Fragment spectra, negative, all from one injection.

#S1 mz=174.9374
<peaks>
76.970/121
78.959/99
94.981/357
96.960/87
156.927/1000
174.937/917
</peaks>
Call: Likely inorganic or metal-containing ion. Elutes at 6.2 min. Collision energy 40.

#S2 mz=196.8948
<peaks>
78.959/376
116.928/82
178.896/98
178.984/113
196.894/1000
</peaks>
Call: Likely inorganic or metal-containing ion. Elutes at 6.3 min. Collision energy 40.

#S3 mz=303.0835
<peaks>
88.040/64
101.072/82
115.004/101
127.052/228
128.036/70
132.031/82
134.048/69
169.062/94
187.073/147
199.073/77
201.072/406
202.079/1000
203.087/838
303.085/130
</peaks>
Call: Losses from the precursor: C6H8O6 to 127.052. Small ions: 169.062 C7H9N2O3-, 128.036 C5H6NO3-, 127.052 C5H7N2O2-, 115.004 C4H3O4-, 101.072 C4H9N2O-, 88.040 C3H6NO2-. No confident formula. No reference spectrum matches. Elutes at 6.3 min. Collision energy 40.

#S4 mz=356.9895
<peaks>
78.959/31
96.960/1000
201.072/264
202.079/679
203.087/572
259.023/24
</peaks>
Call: Ion formula C8H11N2O10P2-; adduct and structure open. Another ion of the same compound would help confirm this. Some main peaks are unassigned, so the spectrum may be mixed. Elutes at 6.1 min. Collision energy 40.

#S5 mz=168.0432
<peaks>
78.959/1000 <O3P- (C4H11NO lost)>
168.043/59 <C4H11NO4P- precursor>
</peaks>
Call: Likely formula C4H12NO4P ([M-H]-, ion C4H11NO4P-). This scan alone may not settle the call. Elutes at 6.2 min. Collision energy 40.
Structure candidates for C4H12NO4P [M-H]-, most likely first: Demanyl phosphate, CN(C)CCOP(=O)(O)O: 14% | something else: 86%

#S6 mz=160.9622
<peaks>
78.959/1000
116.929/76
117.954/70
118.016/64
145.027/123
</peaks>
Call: Likely inorganic or metal-containing ion. The spectrum may be mixed. Elutes at 6.1 min. Collision energy 40.

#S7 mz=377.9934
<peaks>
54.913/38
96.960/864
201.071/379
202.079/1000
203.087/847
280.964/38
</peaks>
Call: Reads as copper adduct ion (CuC14H16O6Cl-). Elutes at 6.2 min. Collision energy 40.

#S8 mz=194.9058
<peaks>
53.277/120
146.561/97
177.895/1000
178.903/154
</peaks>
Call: Likely inorganic or metal-containing ion. Elutes at 6.1 min. Collision energy 40.

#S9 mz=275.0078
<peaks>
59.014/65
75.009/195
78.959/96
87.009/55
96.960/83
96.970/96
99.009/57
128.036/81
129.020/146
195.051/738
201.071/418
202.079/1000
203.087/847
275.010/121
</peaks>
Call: Losses from the precursor: SO3 to 195.051. Small ions: 128.036 C5H6NO3-, 99.009 C4H3O3-, 87.009 C3H3O3-, 75.009 C2H3O3-, 59.014 C2H3O2-. No confident formula. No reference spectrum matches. Elutes at 6.2 min. Collision energy 40.

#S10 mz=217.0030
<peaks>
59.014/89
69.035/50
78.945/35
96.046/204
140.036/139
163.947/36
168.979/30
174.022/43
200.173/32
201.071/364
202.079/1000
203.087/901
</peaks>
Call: Small ions: 140.036 C6H6NO3-, 96.046 C5H6NO-, 69.035 C4H5O-, 59.014 C2H3O2-. No confident formula. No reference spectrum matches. Elutes at 6.2 min. Collision energy 40.

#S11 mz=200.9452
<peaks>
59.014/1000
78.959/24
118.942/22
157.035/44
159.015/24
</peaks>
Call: Candidate ion formulas, none certain: C3H6O4PS2- (69% of fragment height). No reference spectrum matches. The spectrum may be mixed. Elutes at 6.2 min. Collision energy 40.

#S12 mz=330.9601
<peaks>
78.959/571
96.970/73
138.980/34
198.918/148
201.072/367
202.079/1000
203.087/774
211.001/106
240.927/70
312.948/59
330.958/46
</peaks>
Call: Ion formula C5H10NaO11P2-; adduct and structure open. Another ion of the same compound would help confirm this. Some main peaks are unassigned, so the spectrum may be mixed. Elutes at 6.2 min. Collision energy 40.

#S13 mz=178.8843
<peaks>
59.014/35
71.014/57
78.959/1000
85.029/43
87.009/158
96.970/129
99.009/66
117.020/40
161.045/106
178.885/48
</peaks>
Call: No confident formula. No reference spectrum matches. The spectrum may be mixed. Elutes at 6.3 min. Collision energy 40.

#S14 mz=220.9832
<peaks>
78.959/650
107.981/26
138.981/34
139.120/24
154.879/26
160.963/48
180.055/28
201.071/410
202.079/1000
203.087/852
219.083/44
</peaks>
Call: Ion formula C4H7NaO7P-; adduct and structure open. Another ion of the same compound would help confirm this. Some main peaks are unassigned, so the spectrum may be mixed. Elutes at 6.1 min. Collision energy 40.

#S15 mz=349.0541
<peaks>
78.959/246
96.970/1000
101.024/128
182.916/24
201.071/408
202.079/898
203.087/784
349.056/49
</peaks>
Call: Best ion formula, uncertain: C9H18O12P-. Some main peaks are unassigned, so the spectrum may be mixed. Elutes at 6.1 min. Collision energy 40.

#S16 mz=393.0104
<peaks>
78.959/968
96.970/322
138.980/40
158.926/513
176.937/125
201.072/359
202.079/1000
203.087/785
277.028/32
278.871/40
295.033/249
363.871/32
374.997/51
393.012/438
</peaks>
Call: Losses from the precursor: H3PO4 to 295.033. Candidate ion formulas, none certain: C19H12Cl2FO4- (84% of fragment height). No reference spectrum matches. Elutes at 6.2 min. Collision energy 40.

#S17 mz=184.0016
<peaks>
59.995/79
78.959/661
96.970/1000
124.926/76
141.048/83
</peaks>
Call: Candidate ion formulas, none certain: C3H7NO6P- (68% of fragment height). The first would be C3H8NO6P as [M-H]-. Under C3H7NO6P-: fragments: 96.970 H2O4P-, 78.959 O3P-. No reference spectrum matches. Elutes at 6.1 min. Collision energy 40.

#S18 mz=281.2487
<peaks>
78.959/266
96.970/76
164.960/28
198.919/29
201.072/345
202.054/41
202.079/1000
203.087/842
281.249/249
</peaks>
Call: Ion formula C18H33O2-; adduct and structure open. Some main peaks are unassigned, so the spectrum may be mixed. The spectrum may be mixed. Elutes at 6.1 min. Collision energy 40.

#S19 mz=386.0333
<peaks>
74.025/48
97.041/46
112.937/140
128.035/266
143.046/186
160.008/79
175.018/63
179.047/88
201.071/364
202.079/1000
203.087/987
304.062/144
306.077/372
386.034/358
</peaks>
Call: Losses from the precursor: SO3 to 306.077. Small ions: 143.046 C5H7N2O3-, 128.035 C5H6NO3-. No confident formula. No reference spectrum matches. Elutes at 6.3 min. Collision energy 40.

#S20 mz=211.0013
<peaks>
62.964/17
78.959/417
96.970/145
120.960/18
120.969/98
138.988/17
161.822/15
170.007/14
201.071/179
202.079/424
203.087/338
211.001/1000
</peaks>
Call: Likely formula C5H9O7P ([M-H]-, ion C5H8O7P-). Elutes at 6.2 min. Collision energy 40.

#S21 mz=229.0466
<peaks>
71.014/64 <C3H3O2- (C5H6N2O4 lost)>
96.009/55 <C4H2NO2- (C4H7NO4 lost)>
113.036/1000 <C4H5N2O2- (C4H4O4 lost)>
115.004/146 <C4H3O4- (C4H6N2O2 lost)>
168.030/41 <C7H6NO4- (CH3NO2 lost)>
185.057/33
201.071/148
202.079/351
203.087/306
229.046/58 <C8H9N2O6- precursor>
</peaks>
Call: Likely formula C8H10N2O6 ([M-H]-, ion C8H9N2O6-). Class: Carboxylic acids and derivatives. Elutes at 6.3 min. Collision energy 40.
Structure candidates for C8H10N2O6 [M-H]-, most likely first: 2-(3-amino-2,5-dioxopyrrolidin-1-yl)butanedioic acid, NC1CC(=O)N(C(CC(=O)O)C(=O)O)C1=O: 27% | NC(=O)C=CC(=O)NC(CC(=O)O)C(=O)O (in silico): 5% | something else: 68%

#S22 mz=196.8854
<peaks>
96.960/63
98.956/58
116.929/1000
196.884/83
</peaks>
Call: Likely inorganic or metal-containing ion. Elutes at 6.2 min. Collision energy 40.

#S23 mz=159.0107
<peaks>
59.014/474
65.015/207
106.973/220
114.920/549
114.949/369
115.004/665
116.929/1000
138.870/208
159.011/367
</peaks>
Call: Likely inorganic or metal-containing ion. The spectrum may be mixed. Elutes at 6.1 min. Collision energy 40.

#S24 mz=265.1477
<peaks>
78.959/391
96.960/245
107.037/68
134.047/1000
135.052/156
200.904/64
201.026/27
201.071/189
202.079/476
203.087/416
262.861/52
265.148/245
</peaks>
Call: Best ion formula, uncertain: C12H25O4S-. The call may need more than this one scan. Some main peaks are unassigned, so the spectrum may be mixed. The spectrum may be mixed. Elutes at 6.3 min. Collision energy 40.

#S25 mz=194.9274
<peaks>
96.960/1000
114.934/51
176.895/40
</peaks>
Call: Likely inorganic or metal-containing ion. Elutes at 6.2 min. Collision energy 40.

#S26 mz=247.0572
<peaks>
71.014/104 <C3H3O2- (C5H8N2O5 lost)>
87.057/62 <C3H7N2O- (C5H4O6 lost)>
88.040/258 <C3H6NO2- (C5H5NO5 lost)>
96.009/81 <C4H2NO2- (C4H9NO5 lost)>
113.036/1000 <C4H5N2O2- (C4H6O5 lost)>
115.004/241 <C4H3O4- (C4H8N2O3 lost)>
131.046/84 <C4H7N2O3- (C4H4O4 lost)>
132.030/464 <C4H6NO4- (C4H5NO3 lost)>
168.030/86 <C7H6NO4- (CH5NO3 lost)>
185.057/82 <C7H9N2O4- (CH2O3 lost)>
201.072/273
202.079/562
203.087/548
229.047/236 <C8H9N2O6- (H2O lost)>
</peaks>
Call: Likely Aspartyl-Aspartate, NC(CC(=O)O)C(=O)NC(CC(=O)O)C(=O)O or a close isomer (C8H12N2O7, [M-H]-). Class: Carboxylic acids and derivatives. Elutes at 6.3 min. Collision energy 40.
Structure candidates for C8H12N2O7 [M-H]-, most likely first: Aspartyl-Aspartate, NC(CC(=O)O)C(=O)NC(CC(=O)O)C(=O)O: 79% | 2-((S)-3-Amino-3-carboxypropanamido)succinic acid, NC(CC(=O)NC(CC(=O)O)C(=O)O)C(=O)O: 5% | something else: 16%

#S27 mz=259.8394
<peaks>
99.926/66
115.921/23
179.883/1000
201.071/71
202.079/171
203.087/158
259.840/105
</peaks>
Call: Likely inorganic or metal-containing ion. Elutes at 6.2 min. Collision energy 40.

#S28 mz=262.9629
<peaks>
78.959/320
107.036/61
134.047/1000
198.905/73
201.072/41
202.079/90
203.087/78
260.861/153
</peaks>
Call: No confident formula. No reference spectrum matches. The spectrum may be mixed. Elutes at 6.2 min. Collision energy 40.

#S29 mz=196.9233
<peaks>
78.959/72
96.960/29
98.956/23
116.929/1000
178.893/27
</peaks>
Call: Likely inorganic or metal-containing ion. The spectrum may be mixed. Elutes at 6.2 min. Collision energy 40.

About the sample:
Instrument: Thermo Orbitrap Exploris 120
Run type: pooled QC
Run details: material: Tumor cells; chromatography: HILIC; Atlantis Premier BEH Z-HILIC Column (2.1 × 100 mm, 1.7 μm)
Title: Metabolic Flux Analysis of Glycolysis and the Pentose Phosphate Pathway Using U-¹³C-Glucose Stable Isotope Tracing in Wild-type and sgTIGAR HT-29 Cl.16E Cells
